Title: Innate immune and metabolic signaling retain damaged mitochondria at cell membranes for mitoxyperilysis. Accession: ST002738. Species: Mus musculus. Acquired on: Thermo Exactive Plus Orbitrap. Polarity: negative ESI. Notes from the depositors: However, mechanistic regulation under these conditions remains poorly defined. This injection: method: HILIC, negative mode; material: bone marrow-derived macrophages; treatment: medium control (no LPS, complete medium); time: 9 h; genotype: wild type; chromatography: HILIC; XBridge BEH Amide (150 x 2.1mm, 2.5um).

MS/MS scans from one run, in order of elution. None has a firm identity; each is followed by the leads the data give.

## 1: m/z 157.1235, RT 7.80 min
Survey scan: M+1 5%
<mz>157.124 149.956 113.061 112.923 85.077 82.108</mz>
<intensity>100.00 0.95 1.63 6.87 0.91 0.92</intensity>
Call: Best ion formula, uncertain: C9H17O2-.

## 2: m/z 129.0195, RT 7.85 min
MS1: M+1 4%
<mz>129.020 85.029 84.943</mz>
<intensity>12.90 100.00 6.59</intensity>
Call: Precursor loses CO2 to 85.029. Ion C5H5O4-, likely [M-H]- of C5H6O4; structure open. This scan alone may not settle the call. (p = 0.71).
Candidates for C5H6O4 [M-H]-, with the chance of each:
10% Itaconic acid, C=C(CC(=O)O)C(=O)O
4% 2-(4-oxooxetan-2-yl)acetic acid, O=C(O)CC1CC(=O)O1
3% 3-acetyloxirane-2-carboxylic acid, CC(=O)C1OC1C(=O)O
83% something else

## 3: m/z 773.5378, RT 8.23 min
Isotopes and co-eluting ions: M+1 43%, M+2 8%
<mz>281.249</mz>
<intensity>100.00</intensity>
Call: Ion C42H78O10P-, likely [M-H]- of C42H79O10P; structure open. (p = 0.93)

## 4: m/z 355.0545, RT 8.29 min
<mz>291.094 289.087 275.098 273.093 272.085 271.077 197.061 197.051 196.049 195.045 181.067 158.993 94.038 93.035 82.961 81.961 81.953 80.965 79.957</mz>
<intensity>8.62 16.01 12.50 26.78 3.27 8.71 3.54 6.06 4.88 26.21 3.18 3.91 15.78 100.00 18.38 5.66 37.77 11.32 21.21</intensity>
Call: By mass alone: 93.035 C6H5O-. Possible markers: 93.035 (phenolate). The spectrum may be mixed.

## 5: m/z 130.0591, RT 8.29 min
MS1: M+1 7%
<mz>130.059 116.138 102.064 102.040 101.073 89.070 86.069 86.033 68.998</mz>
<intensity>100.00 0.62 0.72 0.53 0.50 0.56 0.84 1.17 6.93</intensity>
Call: Precursor loses CO to 102.064, CO2 to 86.069. Ion C6H9O3-, likely [M-H]- of C6H10O3; structure open. The selected precursor is its M+1 isotope peak. (p = 0.82)

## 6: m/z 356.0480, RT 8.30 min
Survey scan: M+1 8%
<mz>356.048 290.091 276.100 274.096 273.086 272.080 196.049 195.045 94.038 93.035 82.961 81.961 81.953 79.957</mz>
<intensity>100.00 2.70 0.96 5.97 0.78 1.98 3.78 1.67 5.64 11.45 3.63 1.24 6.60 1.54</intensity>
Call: By mass alone: 93.035 C6H5O-. Possible markers: 93.035 (phenolate). Tentative formulas, best first: C14H15ClN3O4S-, score 0.47.

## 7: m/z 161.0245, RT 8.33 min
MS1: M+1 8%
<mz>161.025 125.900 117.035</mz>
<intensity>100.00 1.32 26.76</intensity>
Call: Precursor loses CO2 to 117.035. Tentatively 4-Hydroxycoumarin, O=c1cc(O)c2ccccc2o1 (C9H6O3, [M-H]-). Class: Coumarins and derivatives. (p = 0.53).
Candidates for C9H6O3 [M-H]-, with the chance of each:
53% 4-Hydroxycoumarin, O=c1cc(O)c2ccccc2o1
47% something else

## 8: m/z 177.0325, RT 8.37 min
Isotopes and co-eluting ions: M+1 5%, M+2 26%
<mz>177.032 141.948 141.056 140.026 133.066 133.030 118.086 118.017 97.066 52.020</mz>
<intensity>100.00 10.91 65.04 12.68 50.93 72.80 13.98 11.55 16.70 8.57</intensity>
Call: Precursor loses HCl to 141.056, HPO3 to 97.066. By mass alone: 141.056 C7H9O3-, 97.066 C6H9O-.

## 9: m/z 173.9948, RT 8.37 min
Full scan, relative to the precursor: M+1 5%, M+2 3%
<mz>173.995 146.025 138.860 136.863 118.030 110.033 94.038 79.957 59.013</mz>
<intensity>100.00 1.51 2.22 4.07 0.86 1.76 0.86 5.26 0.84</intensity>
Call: Precursor loses SO3 to 94.038. Ion formula C6H5O4S-; adduct and structure open. The selected precursor is its M+1 isotope peak.

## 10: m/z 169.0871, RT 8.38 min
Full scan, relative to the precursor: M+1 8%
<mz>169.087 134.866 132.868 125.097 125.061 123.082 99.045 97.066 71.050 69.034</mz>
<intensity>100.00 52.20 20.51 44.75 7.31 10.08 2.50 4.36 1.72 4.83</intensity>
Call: Precursor loses CO2 to 125.097, CH2O2 to 123.082. Best ion formula, uncertain: C9H13O3-. This spectrum alone may not be enough to confirm it.

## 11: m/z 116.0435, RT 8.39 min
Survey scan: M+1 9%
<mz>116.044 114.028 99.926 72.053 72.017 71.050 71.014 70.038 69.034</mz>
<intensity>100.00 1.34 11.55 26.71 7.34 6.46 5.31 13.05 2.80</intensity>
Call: Precursor loses CO2 to 72.053, CH2O2 to 70.038. Ion formula C5H7O3-; adduct and structure open. The selected precursor is its M+1 isotope peak.

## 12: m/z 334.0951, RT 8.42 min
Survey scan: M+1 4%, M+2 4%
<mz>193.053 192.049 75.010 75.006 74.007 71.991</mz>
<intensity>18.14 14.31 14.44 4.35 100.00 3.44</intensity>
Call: Likely Penicillin G, CC1(C)SC2C(NC(=O)Cc3ccccc3)C(=O)N2C1C(=O)O or a close isomer (C16H18N2O4S, [M-H]-). Class: Peptidomimetics. The selected precursor is its M+1 isotope peak. (p = 0.84)

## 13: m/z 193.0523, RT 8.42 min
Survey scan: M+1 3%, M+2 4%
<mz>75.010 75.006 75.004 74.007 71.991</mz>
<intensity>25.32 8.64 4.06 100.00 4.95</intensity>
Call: Ion C10H10NOS-, likely [M-H]- of C10H11NOS; structure open. Class: Benzene and substituted derivatives. The selected precursor is its M+1 isotope peak. (p = 0.89)

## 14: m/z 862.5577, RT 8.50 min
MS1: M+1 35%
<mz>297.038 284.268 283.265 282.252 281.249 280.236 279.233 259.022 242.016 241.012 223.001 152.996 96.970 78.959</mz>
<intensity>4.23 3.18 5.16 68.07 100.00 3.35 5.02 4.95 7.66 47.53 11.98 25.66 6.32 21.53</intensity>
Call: Probably PI 36:2, C45H83O13P, as [M-H]-. The selected precursor is its M+1 isotope peak. (p = 0.81)

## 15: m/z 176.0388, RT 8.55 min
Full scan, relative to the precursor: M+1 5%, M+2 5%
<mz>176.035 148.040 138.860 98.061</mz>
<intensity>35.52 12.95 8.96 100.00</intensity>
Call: By mass alone: 98.061 C5H8NO-. Tentative formulas, best first: C6H10NO3S-, score 0.65. The first would be C6H11NO3S as [M-H]-.
